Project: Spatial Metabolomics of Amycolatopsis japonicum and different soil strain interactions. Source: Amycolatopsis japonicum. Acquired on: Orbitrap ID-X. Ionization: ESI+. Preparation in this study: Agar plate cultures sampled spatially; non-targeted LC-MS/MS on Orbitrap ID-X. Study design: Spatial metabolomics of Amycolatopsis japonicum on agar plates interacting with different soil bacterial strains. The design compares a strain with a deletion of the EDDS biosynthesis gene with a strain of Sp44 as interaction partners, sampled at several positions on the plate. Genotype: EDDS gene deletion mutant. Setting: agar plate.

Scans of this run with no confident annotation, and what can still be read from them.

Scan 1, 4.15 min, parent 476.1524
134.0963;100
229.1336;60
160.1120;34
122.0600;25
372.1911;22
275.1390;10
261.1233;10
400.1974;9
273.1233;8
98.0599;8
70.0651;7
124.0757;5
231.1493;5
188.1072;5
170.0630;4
Formula candidates: C19H30N3O7S2+ (89% of fragment height). Fragments with one fitting formula: 160.1120 C11H14N+, 134.0963 C9H12N+, 124.0757 C7H10NO+, 122.0600 C7H8NO+, 98.0599 C5H8NO+, 70.0651 C4H8N+.

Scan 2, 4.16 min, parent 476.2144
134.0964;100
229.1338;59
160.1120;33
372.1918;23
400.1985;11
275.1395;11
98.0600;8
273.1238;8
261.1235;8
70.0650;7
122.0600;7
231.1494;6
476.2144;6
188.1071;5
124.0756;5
Fragments with one fitting formula: 160.1120 C11H14N+, 134.0964 C9H12N+, 122.0600 C7H8NO+, 98.0600 C5H8NO+, 70.0650 C4H8N+.

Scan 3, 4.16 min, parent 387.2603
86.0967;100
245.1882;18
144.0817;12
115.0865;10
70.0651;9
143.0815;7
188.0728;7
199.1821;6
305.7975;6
Tentative composition C18H35N4O5+. (p = 0.52).
Ranked candidates for C18H34N4O5 [M+H]+: 0.20 CCC(C)C(N)C(=O)NC(C)C(=O)NC(C)C(=O)NC(C(=O)O)C(C)CC | 0.80 something else
Annotated peaks: 70.0651 C4H8N+ | 86.0967 C5H12N+ | 115.0865 C5H11N2O+ | 143.0815 C6H11N2O2+ | 245.1882 C15H23N3+•

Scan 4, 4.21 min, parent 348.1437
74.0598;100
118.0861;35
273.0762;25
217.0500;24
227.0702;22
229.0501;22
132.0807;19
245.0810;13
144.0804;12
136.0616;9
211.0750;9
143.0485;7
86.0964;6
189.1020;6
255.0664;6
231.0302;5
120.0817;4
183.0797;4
Tentative composition C18H22NO6+. (p = 0.65).
Annotated peaks: 74.0598 C3H8NO+ | 86.0964 C5H12N+ | 118.0861 C5H12NO2+ | 132.0807 C9H10N+ | 143.0485 C10H7O+ | 144.0804 C10H10N+ | 183.0797 C13H11O+ loss of C5H11NO5 | 211.0750 C14H11O2+ loss of C4H11NO4 | 217.0500 C12H9O4+ loss of C6H13NO2 | 227.0702 C14H11O3+ loss of C4H11NO3 | 229.0501 C13H9O4+ loss of C5H13NO2 | 245.0810 C14H13O4+ loss of C4H9NO2 | 273.0762 C15H13O5+ loss of C3H9NO

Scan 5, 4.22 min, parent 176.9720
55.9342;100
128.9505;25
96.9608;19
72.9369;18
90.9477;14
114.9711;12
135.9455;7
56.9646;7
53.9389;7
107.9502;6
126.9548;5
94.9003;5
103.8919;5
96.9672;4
Reads as inorganic or metal-containing ion. (p = 0.80)

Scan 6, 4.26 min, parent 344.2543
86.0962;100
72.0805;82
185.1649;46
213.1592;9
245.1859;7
Tentatively Val-Leu-Ile, CCC(C)C(NC(=O)C(CC(C)C)NC(=O)C(N)C(C)C)C(=O)O or a related isomer (C17H33N3O4, [M+H]+). Likely class: Polypeptides. (p = 0.52).
Ranked candidates for C17H33N3O4 [M+H]+: 0.06 Val-Ile-Ile, CCC(C)C(NC(=O)C(NC(=O)C(N)C(C)C)C(C)CC)C(=O)O | 0.04 Val-Ile-Leu, CCC(C)C(NC(=O)C(N)C(C)C)C(=O)NC(CC(C)C)C(=O)O | 0.03 Val-Leu-Ile, CCC(C)C(NC(=O)C(CC(C)C)NC(=O)C(N)C(C)C)C(=O)O | 0.87 something else
Annotated peaks: 72.0805 C4H10N+ | 86.0962 C5H12N+ | 185.1649 C10H21N2O+ loss of C7H13NO3 | 213.1592 C11H21N2O2+ loss of C6H13NO2 | 245.1859 C12H25N2O3+ loss of C5H9NO

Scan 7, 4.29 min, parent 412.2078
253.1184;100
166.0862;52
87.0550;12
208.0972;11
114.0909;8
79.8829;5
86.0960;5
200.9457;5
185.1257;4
Tentative composition C19H30N3O7+. Another ion of the same compound would help confirm this. (p = 0.61).
Annotated peaks: 86.0960 C5H12N+ | 87.0550 C3H7N2O+ | 114.0909 C6H12NO+ | 166.0862 C9H12NO2+ | 208.0972 C11H14NO3+ | 253.1184 C12H17N2O4+ loss of C7H13NO3

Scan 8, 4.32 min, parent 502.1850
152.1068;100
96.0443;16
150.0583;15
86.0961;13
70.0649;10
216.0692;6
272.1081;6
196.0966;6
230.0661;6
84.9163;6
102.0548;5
Formula candidates: C21H32N3O9S+ (94% of fragment height). Fragments with one fitting formula: 152.1068 C9H14NO+, 102.0548 C4H8NO2+, 96.0443 C5H6NO+, 86.0961 C5H12N+, 70.0649 C4H8N+.

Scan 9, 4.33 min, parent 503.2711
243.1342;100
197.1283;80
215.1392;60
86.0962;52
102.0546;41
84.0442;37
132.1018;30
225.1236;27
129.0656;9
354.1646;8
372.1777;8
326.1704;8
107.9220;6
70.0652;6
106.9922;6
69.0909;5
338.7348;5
Tentatively CC(C)CC(N)C(=O)NC(CCC(=O)O)C(=O)NC(CCC(=O)O)C(=O)NC(CC(C)C)C(=O)O or a related isomer (C22H38N4O9, [M+H]+). Likely class: Polypeptides. (p = 0.52).
Ranked candidates for C22H38N4O9 [M+H]+: 0.18 CC(C)CC(N)C(=O)NC(CCC(=O)O)C(=O)NC(CCC(=O)O)C(=O)NC(CC(C)C)C(=O)O | 0.82 something else
Annotated peaks: 70.0652 C4H8N+ | 84.0442 C4H6NO+ | 86.0962 C5H12N+ | 102.0546 C4H8NO2+ | 129.0656 C5H9N2O2+ | 132.1018 C6H14NO2+ | 197.1283 C10H17N2O2+ | 215.1392 C10H19N2O3+ | 225.1236 C11H17N2O3+ | 243.1342 C11H19N2O4+ | 326.1704 C15H24N3O5+ loss of C7H15NO4 | 354.1646 C16H24N3O6+ loss of C6H15NO3

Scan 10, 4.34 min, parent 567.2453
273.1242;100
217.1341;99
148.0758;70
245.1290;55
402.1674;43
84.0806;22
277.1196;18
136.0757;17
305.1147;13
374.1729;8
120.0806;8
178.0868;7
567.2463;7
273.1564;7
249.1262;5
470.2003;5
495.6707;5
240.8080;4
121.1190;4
Fragments with one fitting formula: 136.0757 C8H10NO+, 120.0806 C8H10N+, 84.0806 C5H10N+. Possible markers: 136.0757 (tyrosine immonium), 84.0806 (lysine or pipecolate immonium).

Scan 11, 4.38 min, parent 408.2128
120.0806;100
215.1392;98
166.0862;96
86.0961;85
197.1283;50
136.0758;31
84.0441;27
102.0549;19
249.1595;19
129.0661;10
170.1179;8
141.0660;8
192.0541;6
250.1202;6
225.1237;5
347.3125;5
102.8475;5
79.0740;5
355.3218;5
Tentatively Glu-Ile-Phe, CCC(C)C(NC(=O)C(N)CCC(=O)O)C(=O)NC(Cc1ccccc1)C(=O)O or a related isomer (C20H29N3O6, [M+H]+). Likely class: Polypeptides. (p = 0.53).
Ranked candidates for C20H29N3O6 [M+H]+: 0.30 Glu-Leu-Phe, CC(C)CC(NC(=O)C(N)CCC(=O)O)C(=O)NC(Cc1ccccc1)C(=O)O | 0.28 Glu-Ile-Phe, CCC(C)C(NC(=O)C(N)CCC(=O)O)C(=O)NC(Cc1ccccc1)C(=O)O | 0.42 something else
Annotated peaks: 84.0441 C4H6NO+ | 86.0961 C5H12N+ | 102.0549 C4H8NO2+ | 120.0806 C8H10N+ | 129.0661 C5H9N2O2+ | 136.0758 C8H10NO+ | 141.0660 C6H9N2O2+ | 166.0862 C9H12NO2+ | 170.1179 C9H16NO2+ | 197.1283 C10H17N2O2+ | 215.1392 C10H19N2O3+ loss of C10H11NO3 | 225.1237 C11H17N2O3+ loss of C9H13NO3 | 249.1595 C14H21N2O2+ loss of C6H9NO4

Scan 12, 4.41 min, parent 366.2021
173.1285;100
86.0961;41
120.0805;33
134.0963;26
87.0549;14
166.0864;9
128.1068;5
Tentatively Ser-Leu-Phe, CC(C)CC(NC(=O)C(N)CO)C(=O)NC(Cc1ccccc1)C(=O)O or a related isomer (C18H27N3O5, [M+H]+). (p = 0.53).
Ranked candidates for C18H27N3O5 [M+H]+: 0.26 Ser-Leu-Phe, CC(C)CC(NC(=O)C(N)CO)C(=O)NC(Cc1ccccc1)C(=O)O | 0.07 Ser-Ile-Phe, CCC(C)C(NC(=O)C(N)CO)C(=O)NC(Cc1ccccc1)C(=O)O | 0.67 something else
Annotated peaks: 86.0961 C5H12N+ | 87.0549 C3H7N2O+ | 120.0805 C8H10N+ | 128.1068 C7H14NO+ | 134.0963 C9H12N+ | 166.0864 C9H12NO2+ | 173.1285 C8H17N2O2+ loss of C10H11NO3

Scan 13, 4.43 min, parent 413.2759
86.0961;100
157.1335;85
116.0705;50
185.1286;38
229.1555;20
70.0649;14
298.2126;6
Tentatively CCC(C)C(N)C(=O)NC(CC(C)C)C(=O)NC(C)C(=O)N1CCCC1C(=O)O or a related isomer (C20H36N4O5, [M+H]+). (p = 0.52).
Annotated peaks: 70.0649 C4H8N+ | 86.0961 C5H12N+ | 116.0705 C5H10NO2+ | 157.1335 C8H17N2O+ | 185.1286 C9H17N2O2+ | 298.2126 C15H28N3O3+ loss of C5H9NO2

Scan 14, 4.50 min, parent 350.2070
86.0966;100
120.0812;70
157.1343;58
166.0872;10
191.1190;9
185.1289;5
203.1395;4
Tentatively Ala-Phe-Ile, CCC(C)C(NC(=O)C(Cc1ccccc1)NC(=O)C(C)N)C(=O)O or a related isomer (C18H27N3O4, [M+H]+). (p = 0.51).
Ranked candidates for C18H27N3O4 [M+H]+: 0.16 Ala-Phe-Leu, CC(C)CC(NC(=O)C(Cc1ccccc1)NC(=O)C(C)N)C(=O)O | 0.12 Ala-Phe-Ile, CCC(C)C(NC(=O)C(Cc1ccccc1)NC(=O)C(C)N)C(=O)O | 0.72 something else
Annotated peaks: 86.0966 C5H12N+ | 120.0812 C8H10N+ | 185.1289 C9H17N2O2+ loss of C9H11NO2 | 203.1395 C9H19N2O3+ loss of C9H9NO

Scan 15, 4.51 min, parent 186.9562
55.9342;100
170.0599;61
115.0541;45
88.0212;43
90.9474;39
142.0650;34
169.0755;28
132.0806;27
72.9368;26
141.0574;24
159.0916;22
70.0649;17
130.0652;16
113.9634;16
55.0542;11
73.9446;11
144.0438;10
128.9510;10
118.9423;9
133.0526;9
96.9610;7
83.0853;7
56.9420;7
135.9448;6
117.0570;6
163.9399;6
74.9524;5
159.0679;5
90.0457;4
No annotation.
